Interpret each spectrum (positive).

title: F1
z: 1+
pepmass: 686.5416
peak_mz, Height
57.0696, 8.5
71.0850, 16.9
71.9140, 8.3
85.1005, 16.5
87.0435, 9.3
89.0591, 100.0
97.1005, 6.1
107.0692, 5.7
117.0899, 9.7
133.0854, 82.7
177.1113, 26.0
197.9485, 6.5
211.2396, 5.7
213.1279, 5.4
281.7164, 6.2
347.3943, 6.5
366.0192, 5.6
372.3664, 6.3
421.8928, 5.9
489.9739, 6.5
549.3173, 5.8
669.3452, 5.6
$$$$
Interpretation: Likely formula C35H72O11 ([M+NH4]+, ion C35H76NO11+). This scan alone may not settle the call. tR 10.9 min.

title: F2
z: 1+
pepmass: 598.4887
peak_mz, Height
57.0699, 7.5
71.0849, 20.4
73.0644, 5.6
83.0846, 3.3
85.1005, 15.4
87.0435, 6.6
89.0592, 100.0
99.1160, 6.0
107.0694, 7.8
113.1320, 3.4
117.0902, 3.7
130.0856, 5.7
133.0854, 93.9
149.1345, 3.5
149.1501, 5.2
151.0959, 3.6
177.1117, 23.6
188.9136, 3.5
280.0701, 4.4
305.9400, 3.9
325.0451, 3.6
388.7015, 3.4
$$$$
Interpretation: Tentatively CCCCCCCCCCCCCCCOCCOCCOCCOCCOCCOCCOCCOCCO or a related isomer (C31H64O9, [M+NH4]+). tR 10.9 min.
Ranked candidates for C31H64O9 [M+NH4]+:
- CCCCCCCCCCCCCCCOCCOCCOCCOCCOCCOCCOCCOCCO: 0.62
- not listed: 0.38

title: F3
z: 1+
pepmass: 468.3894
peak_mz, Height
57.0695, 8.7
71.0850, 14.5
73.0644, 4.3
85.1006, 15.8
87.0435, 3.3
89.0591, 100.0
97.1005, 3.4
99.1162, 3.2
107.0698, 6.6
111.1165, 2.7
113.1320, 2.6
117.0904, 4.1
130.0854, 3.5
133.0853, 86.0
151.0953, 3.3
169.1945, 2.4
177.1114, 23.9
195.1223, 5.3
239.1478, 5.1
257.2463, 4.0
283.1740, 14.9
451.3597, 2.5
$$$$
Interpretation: Likely formula C24H50O7 ([M+NH4]+, ion C24H54NO7+). tR 10.9 min.
Ranked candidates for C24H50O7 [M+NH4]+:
- Hexaethylene glycol monododecyl ether, CCCCCCCCCCCCOCCOCCOCCOCCOCCOCCO: 0.38
- CCCCCCCCCCC(C)OCCOCCOCCOCCOCCOCCO (in silico): 0.05
- not listed: 0.57

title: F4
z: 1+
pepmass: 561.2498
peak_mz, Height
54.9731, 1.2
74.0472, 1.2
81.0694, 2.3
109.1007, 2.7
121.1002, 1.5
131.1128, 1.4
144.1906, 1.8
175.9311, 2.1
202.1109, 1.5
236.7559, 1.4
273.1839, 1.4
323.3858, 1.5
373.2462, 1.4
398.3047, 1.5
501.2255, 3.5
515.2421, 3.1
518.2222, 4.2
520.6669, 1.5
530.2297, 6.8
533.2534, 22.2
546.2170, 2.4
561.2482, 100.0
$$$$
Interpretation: Losses from the precursor: CO to 533.2534, CH2O2 to 515.2421. Ion formula probably C34H33N4O4+. This scan alone may not settle the call. tR 11.0 min.

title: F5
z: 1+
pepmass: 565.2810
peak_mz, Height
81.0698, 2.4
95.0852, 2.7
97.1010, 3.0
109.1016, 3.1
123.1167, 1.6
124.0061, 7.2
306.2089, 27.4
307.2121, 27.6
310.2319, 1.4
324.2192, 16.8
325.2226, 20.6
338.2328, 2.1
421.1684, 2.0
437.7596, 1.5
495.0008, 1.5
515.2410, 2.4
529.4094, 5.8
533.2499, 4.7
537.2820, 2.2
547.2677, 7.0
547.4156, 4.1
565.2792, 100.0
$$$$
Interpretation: Losses from the precursor: H2O to 547.2677. Ion formula probably C34H37N4O4+. tR 11.0 min.

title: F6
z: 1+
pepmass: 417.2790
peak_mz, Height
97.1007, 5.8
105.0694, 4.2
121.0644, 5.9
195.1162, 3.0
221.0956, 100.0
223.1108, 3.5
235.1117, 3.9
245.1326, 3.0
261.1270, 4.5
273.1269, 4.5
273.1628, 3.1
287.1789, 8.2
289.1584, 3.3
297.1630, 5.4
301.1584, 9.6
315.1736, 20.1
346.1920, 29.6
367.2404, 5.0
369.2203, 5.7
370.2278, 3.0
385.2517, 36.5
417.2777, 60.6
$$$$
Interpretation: Losses from the precursor: CH4O to 385.2517. By mass alone: 121.0644 C8H9O+, 97.1007 C7H13+. Formula candidates: C29H37O2+, score 0.89. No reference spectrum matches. tR 11.1 min.

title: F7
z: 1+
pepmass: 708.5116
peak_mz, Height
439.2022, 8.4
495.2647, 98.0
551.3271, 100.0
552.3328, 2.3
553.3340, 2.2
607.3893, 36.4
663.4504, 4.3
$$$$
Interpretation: Formula candidates: C44H71NO4P+, score 0.17. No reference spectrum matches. tR 11.1 min.

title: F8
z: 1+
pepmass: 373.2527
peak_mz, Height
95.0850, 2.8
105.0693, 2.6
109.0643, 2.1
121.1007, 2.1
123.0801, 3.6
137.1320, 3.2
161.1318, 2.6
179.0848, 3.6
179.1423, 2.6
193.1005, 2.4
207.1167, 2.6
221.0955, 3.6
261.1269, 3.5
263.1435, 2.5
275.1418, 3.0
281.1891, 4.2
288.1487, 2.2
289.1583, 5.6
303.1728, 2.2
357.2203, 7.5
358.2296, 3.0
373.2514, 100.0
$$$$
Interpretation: Composition C27H33O+; not identified further. This scan alone may not settle the call. tR 11.1 min.

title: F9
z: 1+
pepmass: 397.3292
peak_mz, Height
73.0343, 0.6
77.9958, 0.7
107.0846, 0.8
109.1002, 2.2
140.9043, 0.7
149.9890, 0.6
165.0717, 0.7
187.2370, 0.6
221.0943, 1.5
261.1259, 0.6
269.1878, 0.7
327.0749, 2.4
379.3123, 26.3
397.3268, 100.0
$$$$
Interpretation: Composition C22H46NaO4+; not identified further. This ion alone may not settle the call. tR 11.2 min.

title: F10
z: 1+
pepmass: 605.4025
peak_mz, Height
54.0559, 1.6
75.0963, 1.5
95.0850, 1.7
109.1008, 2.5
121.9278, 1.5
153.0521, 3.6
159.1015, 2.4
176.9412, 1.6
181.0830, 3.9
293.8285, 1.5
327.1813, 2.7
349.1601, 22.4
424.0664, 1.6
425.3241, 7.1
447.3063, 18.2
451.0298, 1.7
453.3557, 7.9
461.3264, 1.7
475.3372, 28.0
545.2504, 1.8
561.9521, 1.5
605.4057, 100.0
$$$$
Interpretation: By mass alone: 109.1008 C8H13+, 95.0850 C7H11+. Formula candidates: C33H58NaO8+, score 0.25. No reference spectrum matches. tR 11.2 min.

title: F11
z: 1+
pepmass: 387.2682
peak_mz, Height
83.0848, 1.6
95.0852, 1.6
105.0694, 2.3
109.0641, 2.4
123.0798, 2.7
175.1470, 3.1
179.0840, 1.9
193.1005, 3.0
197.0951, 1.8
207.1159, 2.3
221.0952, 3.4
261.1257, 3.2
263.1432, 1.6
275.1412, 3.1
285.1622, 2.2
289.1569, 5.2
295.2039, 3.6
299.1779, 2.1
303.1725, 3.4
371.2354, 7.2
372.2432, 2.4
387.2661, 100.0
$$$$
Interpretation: By mass alone: 123.0798 C8H11O+, 109.0641 C7H9O+, 105.0694 C8H9+, 95.0852 C7H11+, 83.0848 C6H11+. Formula candidates: C28H35O+, score 0.89. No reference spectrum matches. tR 11.3 min.

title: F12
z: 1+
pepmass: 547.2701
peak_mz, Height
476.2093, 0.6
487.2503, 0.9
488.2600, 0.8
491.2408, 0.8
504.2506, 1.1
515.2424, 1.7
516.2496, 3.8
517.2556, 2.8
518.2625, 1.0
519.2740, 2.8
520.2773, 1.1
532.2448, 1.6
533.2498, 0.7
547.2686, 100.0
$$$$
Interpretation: Losses from the precursor: CO to 519.2740, CH4O to 515.2424. Ion formula probably C34H35N4O3+. tR 11.3 min.
Ranked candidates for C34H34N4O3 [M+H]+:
- C=CC1=C(C)C2=NC1=CC1=NC(=CC3=C(C)C4=C(O)C5(OC)C(=O)CCC6C(=C5C4=N3)NC(=C2)C6C)C(CC)=C1C: 0.45
- not listed: 0.55

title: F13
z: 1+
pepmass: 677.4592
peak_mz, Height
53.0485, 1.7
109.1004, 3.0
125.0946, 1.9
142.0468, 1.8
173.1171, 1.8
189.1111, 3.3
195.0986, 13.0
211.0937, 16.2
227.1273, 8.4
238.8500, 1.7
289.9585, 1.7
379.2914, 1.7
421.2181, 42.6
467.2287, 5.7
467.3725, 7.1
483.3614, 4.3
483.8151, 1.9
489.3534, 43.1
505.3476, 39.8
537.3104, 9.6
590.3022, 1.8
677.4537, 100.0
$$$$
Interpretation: Ion formula probably C37H66NaO9+. tR 11.4 min.

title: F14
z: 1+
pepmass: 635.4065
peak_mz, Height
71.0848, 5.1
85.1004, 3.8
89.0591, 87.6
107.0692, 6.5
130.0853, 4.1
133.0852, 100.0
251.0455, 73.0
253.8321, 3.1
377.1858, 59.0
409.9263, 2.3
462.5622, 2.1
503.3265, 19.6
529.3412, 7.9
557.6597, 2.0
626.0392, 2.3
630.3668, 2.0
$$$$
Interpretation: By mass alone: 133.0852 C6H13O3+, 89.0591 C4H9O2+, 71.0848 C5H11+. Commonly read as 133.0852 (polyethylene glycol unit), 89.0591 (polyethylene glycol unit), though other structures fit. Formula: undetermined. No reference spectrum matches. tR 11.4 min.

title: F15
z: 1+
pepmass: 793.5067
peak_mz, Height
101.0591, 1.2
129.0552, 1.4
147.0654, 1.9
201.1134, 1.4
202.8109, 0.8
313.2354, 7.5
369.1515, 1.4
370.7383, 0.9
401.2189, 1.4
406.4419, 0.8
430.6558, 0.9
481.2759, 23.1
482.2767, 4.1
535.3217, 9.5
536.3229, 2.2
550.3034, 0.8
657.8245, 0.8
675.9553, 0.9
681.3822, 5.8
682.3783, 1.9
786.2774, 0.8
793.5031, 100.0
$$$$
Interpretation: Ion formula probably C42H74NaO12+. tR 11.4 min.
Ranked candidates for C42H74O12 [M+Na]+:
- CCCCC(CC)COC(=O)CCCCC(=O)OCC(C)COC(=O)CCCCC(=O)OCC(C)COC(=O)CCCCC(=O)OCC(CC)CCCC (in silico): 0.11
- not listed: 0.89

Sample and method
Source given for the study: environmental samples
Instrument: LTQ Orbitrap Elite
Extract: PPL solid-phase extraction
Site: Imperial Beach
Setting: surf zone
Material: seawater or river water
Latitude and longitude as deposited: 32.58 N, 117.13 W
Method: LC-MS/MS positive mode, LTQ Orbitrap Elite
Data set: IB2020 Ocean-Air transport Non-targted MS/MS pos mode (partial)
